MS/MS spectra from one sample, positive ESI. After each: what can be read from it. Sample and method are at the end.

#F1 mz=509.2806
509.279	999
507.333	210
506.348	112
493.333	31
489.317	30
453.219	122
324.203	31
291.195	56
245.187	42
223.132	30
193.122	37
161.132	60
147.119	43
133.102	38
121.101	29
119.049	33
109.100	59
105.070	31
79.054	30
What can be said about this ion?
Tentative composition C29H43NaO4P+. Another ion of the same compound would help confirm this. Observed at 498 s.

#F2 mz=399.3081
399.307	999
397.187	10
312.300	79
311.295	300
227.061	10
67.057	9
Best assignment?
Tentative formulas, best first: C23H43O5+, score 0.26. Observed at 499 s.

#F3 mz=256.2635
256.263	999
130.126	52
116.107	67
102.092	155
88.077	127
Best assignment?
Likely Palmitamide, CCCCCCCCCCCCCCCC(N)=O or a close isomer (C16H33NO, [M+H]+). Likely class: Fatty Acyls. Observed at 501 s.
Structure candidates for C16H33NO [M+H]+, most likely first: Palmitamide, CCCCCCCCCCCCCCCC(N)=O 0.77 | other 0.23
Assigned peaks: m/z 102.092 C5H12NO+ loss of C11H22 | m/z 116.107 C6H14NO+ loss of C10H20 | m/z 256.263 C16H34NO+ (precursor)

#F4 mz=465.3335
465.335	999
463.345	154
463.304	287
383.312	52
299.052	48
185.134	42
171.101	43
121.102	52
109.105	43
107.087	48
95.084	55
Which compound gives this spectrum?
Tentative composition C29H46NaO3+. Another ion of the same compound would help confirm this. Observed at 507 s.

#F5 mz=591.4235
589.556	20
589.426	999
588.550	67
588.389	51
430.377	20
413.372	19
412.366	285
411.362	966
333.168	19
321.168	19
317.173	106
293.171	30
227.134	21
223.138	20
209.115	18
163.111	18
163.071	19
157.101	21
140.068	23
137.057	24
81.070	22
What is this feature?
Likely formula C35H58O7 ([M+H]+, ion C35H59O7+). Observed at 509 s.

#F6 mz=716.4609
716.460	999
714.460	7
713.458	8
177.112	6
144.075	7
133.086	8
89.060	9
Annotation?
Tentative composition C34H70NO12S+. Observed at 530 s.
Structure candidates for C34H66O12S [M+NH4]+, most likely first: CCCCCCCCC=CCCCCCCCCOCCOCCOCCOCCOCCOCCOCCOC(=O)CS(=O)(=O)O 0.22 | other 0.78
Assigned peaks: m/z 89.060 C4H9O2+ | m/z 133.086 C6H13O3+ | m/z 177.112 C8H17O4+ | m/z 716.460 C34H70NO12S+ (precursor)

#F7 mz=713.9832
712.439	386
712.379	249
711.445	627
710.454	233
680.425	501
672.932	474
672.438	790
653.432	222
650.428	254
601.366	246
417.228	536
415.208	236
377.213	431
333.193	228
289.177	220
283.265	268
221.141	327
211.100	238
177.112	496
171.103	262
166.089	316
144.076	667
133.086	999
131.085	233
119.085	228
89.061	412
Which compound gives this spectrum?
By mass alone: 144.076 C5H10N3O2+, 133.086 C6H13O3+, 131.085 C10H11+, 119.085 C9H11+. Commonly read as 133.086 (polyethylene glycol unit), though other structures fit. Observed at 531 s.

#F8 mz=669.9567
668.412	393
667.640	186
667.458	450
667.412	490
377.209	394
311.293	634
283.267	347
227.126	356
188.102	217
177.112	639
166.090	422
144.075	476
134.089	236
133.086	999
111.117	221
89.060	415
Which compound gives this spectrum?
By mass alone: 133.086 C6H13O3+, 111.117 C8H15+, 89.060 C4H9O2+. Commonly read as 133.086 (polyethylene glycol unit), 89.060 (polyethylene glycol unit), though other structures fit. Observed at 533 s.

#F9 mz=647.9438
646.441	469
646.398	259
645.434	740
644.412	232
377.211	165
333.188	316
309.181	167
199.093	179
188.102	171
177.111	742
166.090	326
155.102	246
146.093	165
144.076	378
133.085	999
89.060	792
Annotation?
By mass alone: 144.076 C5H10N3O2+, 89.060 C4H9O2+. Commonly read as 89.060 (polyethylene glycol unit), though other structures fit. Observed at 534 s.

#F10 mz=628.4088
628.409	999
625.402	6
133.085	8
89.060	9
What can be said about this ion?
Likely formula C30H58O10S ([M+NH4]+, ion C30H62NO10S+). Observed at 535 s.
Structure candidates for C30H58O10S [M+NH4]+, most likely first: CCCCCCCCC=CCCCCCCCCOCCOCCOCCOCCOCCOC(=O)CS(=O)(=O)O 0.39 | other 0.61
Assigned peaks: m/z 89.060 C4H9O2+ | m/z 133.085 C6H13O3+ | m/z 628.409 C30H62NO10S+ (precursor)

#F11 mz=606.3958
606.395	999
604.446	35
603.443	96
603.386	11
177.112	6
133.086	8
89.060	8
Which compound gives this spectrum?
By mass alone: 133.086 C6H13O3+, 89.060 C4H9O2+. Observed at 537 s.

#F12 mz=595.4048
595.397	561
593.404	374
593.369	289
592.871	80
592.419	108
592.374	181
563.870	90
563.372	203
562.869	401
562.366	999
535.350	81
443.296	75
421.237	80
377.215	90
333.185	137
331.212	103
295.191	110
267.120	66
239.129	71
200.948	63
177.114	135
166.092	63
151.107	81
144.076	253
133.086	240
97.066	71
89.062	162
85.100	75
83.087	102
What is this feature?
By mass alone: 151.107 C5H15N2O3+, 133.086 C6H13O3+. Commonly read as 133.086 (polyethylene glycol unit), though other structures fit. Observed at 537 s.

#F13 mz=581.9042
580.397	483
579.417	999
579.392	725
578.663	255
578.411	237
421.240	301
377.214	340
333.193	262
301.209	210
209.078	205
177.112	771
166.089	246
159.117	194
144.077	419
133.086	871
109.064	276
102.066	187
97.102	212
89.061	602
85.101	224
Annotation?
By mass alone: 159.117 C12H15+, 97.102 C7H13+, 85.101 C6H13+. Observed at 539 s.

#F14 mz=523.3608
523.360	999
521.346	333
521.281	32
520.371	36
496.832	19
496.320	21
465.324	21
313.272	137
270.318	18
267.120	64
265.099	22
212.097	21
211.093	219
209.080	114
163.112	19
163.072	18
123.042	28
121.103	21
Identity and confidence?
Tentative composition C28H52NaO7+. Observed at 545 s.
Assigned peaks: m/z 123.042 C5H8NaO2+ | m/z 163.072 C8H12NaO2+ | m/z 163.112 C11H15O+ | m/z 209.080 C11H13O4+ | m/z 211.093 C9H16NaO4+ | m/z 267.120 C12H20NaO5+ | m/z 313.272 C19H37O3+ | m/z 523.360 C28H52NaO7+ (precursor)

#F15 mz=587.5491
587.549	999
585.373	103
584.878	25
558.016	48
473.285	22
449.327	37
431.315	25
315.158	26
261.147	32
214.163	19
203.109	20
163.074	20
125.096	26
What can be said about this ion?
The ion is C36H72N2NaO2+. Another ion of the same compound would help confirm this. Observed at 552 s.

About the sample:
Organism: Homo sapiens
Acquired on: maXis
Preparation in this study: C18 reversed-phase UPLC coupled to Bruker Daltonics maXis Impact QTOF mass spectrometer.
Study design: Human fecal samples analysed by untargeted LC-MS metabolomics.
Sample: method: C18 reversed-phase UPLC, Bruker maXis Impact QTOF; material: feces
Dataset: ONR - Human- QTOF
